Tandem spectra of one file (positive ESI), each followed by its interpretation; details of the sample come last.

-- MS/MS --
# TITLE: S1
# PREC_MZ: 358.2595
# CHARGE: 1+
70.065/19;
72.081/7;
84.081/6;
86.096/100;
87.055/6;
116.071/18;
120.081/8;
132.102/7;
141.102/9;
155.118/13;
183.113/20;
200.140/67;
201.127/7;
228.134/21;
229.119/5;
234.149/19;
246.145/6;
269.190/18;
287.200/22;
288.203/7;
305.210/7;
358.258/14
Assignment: By mass alone: 132.102 C6H14NO2+, 120.081 C8H10N+, 116.071 C5H10NO2+, 87.055 C3H7N2O+, 86.096 C5H12N+, 84.081 C5H10N+, 72.081 C4H10N+, 70.065 C4H8N+. Commonly read as 86.096 (leucine or isoleucine immonium), 70.065 (proline immonium), though other structures fit. Tentative formulas, best first: C19H36NO5+, score 0.41. RT = 134 s

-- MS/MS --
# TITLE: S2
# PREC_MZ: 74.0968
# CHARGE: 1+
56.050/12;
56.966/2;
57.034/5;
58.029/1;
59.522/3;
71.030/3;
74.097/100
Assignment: Ion formula probably C4H12N+. This scan alone may not settle the call. RT = 140 s

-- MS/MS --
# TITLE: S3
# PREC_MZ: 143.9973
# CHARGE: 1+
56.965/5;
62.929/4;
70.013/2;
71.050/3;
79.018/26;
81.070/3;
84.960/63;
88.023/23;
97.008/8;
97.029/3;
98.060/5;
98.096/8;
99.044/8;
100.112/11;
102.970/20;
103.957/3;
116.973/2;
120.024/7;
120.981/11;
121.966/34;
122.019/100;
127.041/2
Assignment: Reads as inorganic or metal-containing ion. This scan alone may not settle the call. RT = 131 s

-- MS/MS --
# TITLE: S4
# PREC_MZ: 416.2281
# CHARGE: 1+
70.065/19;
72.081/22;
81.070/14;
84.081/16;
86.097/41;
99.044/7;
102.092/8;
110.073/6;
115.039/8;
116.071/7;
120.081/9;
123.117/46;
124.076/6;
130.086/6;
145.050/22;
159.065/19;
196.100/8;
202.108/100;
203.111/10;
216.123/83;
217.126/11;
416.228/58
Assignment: Ion formula probably C21H30N5O4+. This scan alone may not settle the call. RT = 136 s.
Peaks:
- 416.228 precursor
- 216.123 C10H18NO4+
- 159.065 C7H11O4+
- 145.050 C6H9O4+
- 130.086 C6H12NO2+
- 124.076 C7H10NO+
- 123.117 C9H15+
- 120.081 C8H10N+
- 116.071 C5H10NO2+
- 115.039 C5H7O3+
- 102.092 C5H12NO+
- 99.044 C5H7O2+
- 86.097 C5H12N+
- 84.081 C5H10N+
- 81.070 C6H9+
- 72.081 C4H10N+
- 70.065 C4H8N+

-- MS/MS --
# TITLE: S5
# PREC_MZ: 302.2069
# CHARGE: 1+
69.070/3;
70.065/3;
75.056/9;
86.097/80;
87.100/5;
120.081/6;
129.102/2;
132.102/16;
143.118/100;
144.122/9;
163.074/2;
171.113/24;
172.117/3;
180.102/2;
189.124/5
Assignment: Tentatively Gly-Leu-Ile, CCC(C)C(NC(=O)C(CC(C)C)NC(=O)CN)C(=O)O or a related isomer (C14H27N3O4, [M+H]+). RT = 136 s.
Peaks:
- 189.124 C8H17N2O3+
- 171.113 C8H15N2O2+
- 143.118 C7H15N2O+
- 132.102 C6H14NO2+
- 120.081 C8H10N+
- 86.097 C5H12N+
- 75.056 C2H7N2O+
Structure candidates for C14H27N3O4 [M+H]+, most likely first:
- 0.17 Gly-Ile-Ile, CCC(C)C(NC(=O)C(NC(=O)CN)C(C)CC)C(=O)O
- 0.05 Gly-Leu-Ile, CCC(C)C(NC(=O)C(CC(C)C)NC(=O)CN)C(=O)O
- 0.04 Gly-Ile-Leu, CCC(C)C(NC(=O)CN)C(=O)NC(CC(C)C)C(=O)O
- 0.74 none of these

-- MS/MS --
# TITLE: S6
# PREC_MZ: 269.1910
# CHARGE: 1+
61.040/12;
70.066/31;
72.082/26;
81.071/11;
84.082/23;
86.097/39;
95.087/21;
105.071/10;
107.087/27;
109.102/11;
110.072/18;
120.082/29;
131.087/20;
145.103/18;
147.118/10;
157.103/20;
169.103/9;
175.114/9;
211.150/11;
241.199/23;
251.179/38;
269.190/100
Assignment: By mass alone: 105.071 C8H9+, 95.087 C7H11+, 81.071 C6H9+. RT = 135 s

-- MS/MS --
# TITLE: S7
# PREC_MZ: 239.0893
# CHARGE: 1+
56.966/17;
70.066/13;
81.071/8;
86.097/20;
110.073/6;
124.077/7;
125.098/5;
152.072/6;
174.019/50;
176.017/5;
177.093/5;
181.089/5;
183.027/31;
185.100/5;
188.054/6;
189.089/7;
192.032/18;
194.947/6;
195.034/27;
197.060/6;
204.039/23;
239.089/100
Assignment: Mass differences fit C4H8 to 183.027. By mass alone: 81.071 C6H9+, 70.066 C4H8N+. Commonly read as 70.066 (proline immonium), though other structures fit. RT = 128 s

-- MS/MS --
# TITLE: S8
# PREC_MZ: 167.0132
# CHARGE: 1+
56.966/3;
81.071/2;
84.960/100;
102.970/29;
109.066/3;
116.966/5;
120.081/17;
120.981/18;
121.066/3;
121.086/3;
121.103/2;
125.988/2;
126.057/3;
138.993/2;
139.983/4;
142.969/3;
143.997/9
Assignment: Reads as calcium adduct ion (CaC5H7N2O2+). This scan alone may not settle the call. RT = 129 s

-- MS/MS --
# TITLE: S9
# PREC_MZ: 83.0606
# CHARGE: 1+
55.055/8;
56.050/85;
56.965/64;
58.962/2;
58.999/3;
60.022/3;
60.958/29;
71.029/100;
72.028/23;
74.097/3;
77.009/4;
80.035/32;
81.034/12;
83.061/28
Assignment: The ion is C4H7N2+. This scan alone may not settle the call. Some main peaks are unassigned, so the spectrum may be mixed. RT = 139 s

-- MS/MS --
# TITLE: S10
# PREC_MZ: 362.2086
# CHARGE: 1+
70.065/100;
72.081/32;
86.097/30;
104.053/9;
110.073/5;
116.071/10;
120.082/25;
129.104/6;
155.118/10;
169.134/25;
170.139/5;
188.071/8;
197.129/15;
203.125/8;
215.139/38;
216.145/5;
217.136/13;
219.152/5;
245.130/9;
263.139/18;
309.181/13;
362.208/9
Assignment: C19H28N3O4+; most likely C19H27N3O4 as [M+H]+. No structure assigned. RT = 138 s.
Peaks:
- 362.208 precursor
- 309.181 C16H25N2O4+
- 263.139 C14H19N2O3+
- 245.130 C14H17N2O2+
- 215.139 C10H19N2O3+
- 197.129 C10H17N2O2+
- 188.071 C11H10NO2+
- 169.134 C9H17N2O+
- 155.118 C8H15N2O+
- 116.071 C5H10NO2+
- 86.097 C5H12N+
- 72.081 C4H10N+
- 70.065 C4H8N+
Structure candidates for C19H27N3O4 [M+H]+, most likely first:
- 0.09 Pro-Phe-Val, CC(C)C(NC(=O)C(Cc1ccccc1)NC(=O)C1CCCN1)C(=O)O
- 0.03 Phe-Pro-Val, CC(C)C(NC(=O)C1CCCN1C(=O)C(N)Cc1ccccc1)C(=O)O
- 0.88 none of these

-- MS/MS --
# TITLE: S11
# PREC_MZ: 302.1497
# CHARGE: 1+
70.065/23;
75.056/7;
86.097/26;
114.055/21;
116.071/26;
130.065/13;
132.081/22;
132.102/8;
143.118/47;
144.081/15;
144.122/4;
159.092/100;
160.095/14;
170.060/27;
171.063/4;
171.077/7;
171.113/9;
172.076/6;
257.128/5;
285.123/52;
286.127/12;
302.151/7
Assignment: Likely trp-pro, NC(Cc1c[nH]c2ccccc12)C(=O)N1CCCC1C(=O)O or a close isomer (C16H19N3O3, [M+H]+). Class: Carboxylic acids and derivatives. RT = 131 s.
Peaks:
- 302.151 precursor
- 285.123 C16H17N2O3+
- 257.128 C15H17N2O2+
- 172.076 C11H10NO+
- 171.113 C8H15N2O2+
- 171.077 C7H11N2O3+
- 170.060 C11H8NO+
- 159.092 C10H11N2+
- 144.081 C10H10N+
- 143.118 C7H15N2O+
- 132.102 C6H14NO2+
- 132.081 C9H10N+
- 130.065 C9H8N+
- 116.071 C5H10NO2+
- 114.055 C5H8NO2+
- 86.097 C5H12N+
- 75.056 C2H7N2O+
- 70.065 C4H8N+
Structure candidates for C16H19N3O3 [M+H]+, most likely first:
- 0.80 trp-pro, NC(Cc1c[nH]c2ccccc12)C(=O)N1CCCC1C(=O)O
- 0.20 none of these

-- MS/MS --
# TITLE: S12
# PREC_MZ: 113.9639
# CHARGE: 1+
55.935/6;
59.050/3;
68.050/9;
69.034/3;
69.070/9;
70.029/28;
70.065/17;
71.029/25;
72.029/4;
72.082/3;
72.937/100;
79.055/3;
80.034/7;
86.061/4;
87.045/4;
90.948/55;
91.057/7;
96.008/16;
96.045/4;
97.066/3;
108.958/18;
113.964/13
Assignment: Reads as iron adduct ion (FeC2H4NO+). RT = 133 s

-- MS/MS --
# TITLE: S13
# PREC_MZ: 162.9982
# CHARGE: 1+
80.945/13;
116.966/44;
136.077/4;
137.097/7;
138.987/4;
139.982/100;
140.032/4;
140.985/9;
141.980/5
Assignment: Reads as inorganic or metal-containing ion. RT = 135 s

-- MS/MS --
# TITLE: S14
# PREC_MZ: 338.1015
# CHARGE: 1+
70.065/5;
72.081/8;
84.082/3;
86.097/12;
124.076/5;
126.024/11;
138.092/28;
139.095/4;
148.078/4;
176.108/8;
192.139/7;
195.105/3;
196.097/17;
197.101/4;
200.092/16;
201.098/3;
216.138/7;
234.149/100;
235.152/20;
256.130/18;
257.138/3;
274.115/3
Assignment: By mass alone: 138.092 C8H12NO+, 124.076 C7H10NO+, 86.097 C5H12N+, 72.081 C4H10N+, 70.065 C4H8N+. RT = 132 s

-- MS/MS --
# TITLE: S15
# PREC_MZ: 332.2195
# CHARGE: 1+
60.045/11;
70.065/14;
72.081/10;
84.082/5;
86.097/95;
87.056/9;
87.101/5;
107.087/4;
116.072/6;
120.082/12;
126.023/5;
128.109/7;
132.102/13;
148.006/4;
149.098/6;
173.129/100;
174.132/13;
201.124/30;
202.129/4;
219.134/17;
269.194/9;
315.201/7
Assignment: Tentatively Leu-Ser-Ile, CCC(C)C(NC(=O)C(CO)NC(=O)C(N)CC(C)C)C(=O)O or a related isomer (C15H29N3O5, [M+H]+). RT = 137 s.
Peaks:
- 219.134 C9H19N2O4+
- 201.124 C9H17N2O3+
- 173.129 C8H17N2O2+
- 132.102 C6H14NO2+
- 87.056 C3H7N2O+
- 86.097 C5H12N+
- 84.082 C5H10N+
- 72.081 C4H10N+
- 70.065 C4H8N+
- 60.045 C2H6NO+
Structure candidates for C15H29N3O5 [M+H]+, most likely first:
- 0.11 Ile-Ser-Ile, CCC(C)C(N)C(=O)NC(CO)C(=O)NC(C(=O)O)C(C)CC
- 0.06 Leu-Ser-Leu, CC(C)CC(N)C(=O)NC(CO)C(=O)NC(CC(C)C)C(=O)O
- 0.04 Ile-Ser-Leu, CCC(C)C(N)C(=O)NC(CO)C(=O)NC(CC(C)C)C(=O)O
- 0.04 Leu-Ser-Ile, CCC(C)C(NC(=O)C(CO)NC(=O)C(N)CC(C)C)C(=O)O
- 0.75 none of these

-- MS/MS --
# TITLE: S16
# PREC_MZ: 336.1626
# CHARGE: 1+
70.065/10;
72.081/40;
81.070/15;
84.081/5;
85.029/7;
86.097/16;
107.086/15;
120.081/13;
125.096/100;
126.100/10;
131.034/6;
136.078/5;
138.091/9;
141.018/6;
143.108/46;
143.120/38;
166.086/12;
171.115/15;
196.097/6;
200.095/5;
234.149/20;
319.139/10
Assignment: By mass alone: 125.096 C8H13O+, 120.081 C8H10N+, 107.086 C8H11+, 86.097 C5H12N+, 85.029 C4H5O2+, 84.081 C5H10N+, 81.070 C6H9+, 72.081 C4H10N+, 70.065 C4H8N+. Commonly read as 86.097 (leucine or isoleucine immonium), though other structures fit. RT = 130 s

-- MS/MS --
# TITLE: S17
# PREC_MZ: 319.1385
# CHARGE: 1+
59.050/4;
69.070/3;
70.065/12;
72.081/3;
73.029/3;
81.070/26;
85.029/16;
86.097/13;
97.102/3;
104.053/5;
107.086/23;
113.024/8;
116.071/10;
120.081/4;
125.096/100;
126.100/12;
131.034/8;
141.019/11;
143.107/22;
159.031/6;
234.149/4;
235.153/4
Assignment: Mass differences fit C6H8O6 to 143.107. By mass alone: 143.107 C8H15O2+, 125.096 C8H13O+, 116.071 C5H10NO2+, 113.024 C5H5O3+, 107.086 C8H11+, 86.097 C5H12N+, 85.029 C4H5O2+, 81.070 C6H9+, 70.065 C4H8N+. RT = 130 s

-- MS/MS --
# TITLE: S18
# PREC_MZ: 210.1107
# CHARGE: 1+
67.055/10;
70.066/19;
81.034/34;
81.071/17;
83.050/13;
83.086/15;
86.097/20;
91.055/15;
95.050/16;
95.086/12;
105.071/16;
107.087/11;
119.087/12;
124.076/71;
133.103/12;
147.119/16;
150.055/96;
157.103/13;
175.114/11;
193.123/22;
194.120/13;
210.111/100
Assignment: C9H17NNaO3+; most likely C9H17NO3 as [M+Na]+. No structure assigned. This ion alone may not settle the call. RT = 134 s.
Peaks:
- 210.111 precursor
- 124.076 C7H10NO+
- 95.086 C7H11+
- 95.050 C6H7O+
- 91.055 C7H7+
- 86.097 C5H12N+
- 83.086 C6H11+
- 83.050 C5H7O+
- 81.071 C6H9+
- 81.034 C5H5O+
- 70.066 C4H8N+
- 67.055 C5H7+

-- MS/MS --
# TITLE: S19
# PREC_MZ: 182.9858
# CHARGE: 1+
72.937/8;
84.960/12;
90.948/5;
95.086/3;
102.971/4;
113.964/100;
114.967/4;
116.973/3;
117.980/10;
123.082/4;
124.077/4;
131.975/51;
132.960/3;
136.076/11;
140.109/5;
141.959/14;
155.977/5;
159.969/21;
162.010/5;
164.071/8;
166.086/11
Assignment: Reads as inorganic or metal-containing ion. RT = 139 s

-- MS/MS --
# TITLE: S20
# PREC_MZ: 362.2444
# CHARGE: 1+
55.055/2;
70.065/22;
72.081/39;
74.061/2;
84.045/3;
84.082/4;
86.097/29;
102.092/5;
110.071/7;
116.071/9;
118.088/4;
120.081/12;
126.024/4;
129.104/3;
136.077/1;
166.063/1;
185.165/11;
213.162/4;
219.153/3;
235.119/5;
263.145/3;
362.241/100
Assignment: Tentative formulas, best first: C20H32N3O3+, score 0.52; C18H37NO4P+, score 0.11. Top candidate: [M+H]+ of C20H31N3O3. Under C20H32N3O3+: peaks explained: 185.165 C10H21N2O+, 120.081 C8H10N+, 116.071 C5H10NO2+, 110.071 C5H8N3+, 102.092 C5H12NO+, 86.097 C5H12N+, 84.082 C5H10N+, 84.045 C4H6NO+, 74.061 C3H8NO+, 72.081 C4H10N+, 70.065 C4H8N+, 55.055 C4H7+. RT = 126 s

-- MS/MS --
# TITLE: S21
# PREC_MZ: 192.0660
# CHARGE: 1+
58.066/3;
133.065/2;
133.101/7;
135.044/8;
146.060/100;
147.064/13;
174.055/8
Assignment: Tentatively 5-hydroxyindole-3-acetic acid, O=C(O)Cc1c[nH]c2ccc(O)cc12 (C10H9NO3, [M+H]+). RT = 130 s.
Peaks:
- 174.055 C10H8NO2+
- 146.060 C9H8NO+
- 135.044 C8H7O2+
Structure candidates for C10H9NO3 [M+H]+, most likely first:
- 0.56 5-hydroxyindole-3-acetic acid, O=C(O)Cc1c[nH]c2ccc(O)cc12
- 0.07 (2-oxo-2,3-dihydro-1H-indol-3-yl)acetic acid, O=C(O)CC1C(O)=Nc2ccccc21
- 0.37 none of these

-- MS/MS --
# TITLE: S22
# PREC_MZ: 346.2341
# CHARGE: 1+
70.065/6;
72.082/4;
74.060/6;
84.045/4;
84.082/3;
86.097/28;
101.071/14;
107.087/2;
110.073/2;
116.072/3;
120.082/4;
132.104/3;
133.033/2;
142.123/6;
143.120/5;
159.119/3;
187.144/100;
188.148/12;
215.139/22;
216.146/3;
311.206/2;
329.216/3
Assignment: Tentatively Thr-Leu-Ile, CCC(C)C(NC(=O)C(CC(C)C)NC(=O)C(N)C(C)O)C(=O)O or a related isomer (C16H31N3O5, [M+H]+). Class: Polypeptides. RT = 132 s.
Peaks:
- 215.139 C10H19N2O3+
- 187.144 C9H19N2O2+
- 142.123 C8H16NO+
- 101.071 C4H9N2O+
- 86.097 C5H12N+
- 74.060 C3H8NO+
- 70.065 C4H8N+
Structure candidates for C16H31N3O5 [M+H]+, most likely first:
- 0.13 Thr-Ile-Ile, CCC(C)C(NC(=O)C(NC(=O)C(N)C(C)O)C(C)CC)C(=O)O
- 0.07 Thr-Ile-Leu, CCC(C)C(NC(=O)C(N)C(C)O)C(=O)NC(CC(C)C)C(=O)O
- 0.05 Thr-Leu-Ile, CCC(C)C(NC(=O)C(CC(C)C)NC(=O)C(N)C(C)O)C(=O)O
- 0.75 none of these

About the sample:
Sample origin: Mus musculus
Acquired on: Q-Exactive
Preparation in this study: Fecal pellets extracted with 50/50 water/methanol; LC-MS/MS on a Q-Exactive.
Setting: On counter
Cage: 11
Medium: high-fat diet
Extract: 50/50 water/methanol
Genotype: LDLR knockout
Material: feces
Treatment: room air control
Dose: 4 weeks
Latitude and longitude as deposited: 32.84 N, 117.26 W
Time: collection 2
Dataset: Mouse Fecal Metabolites
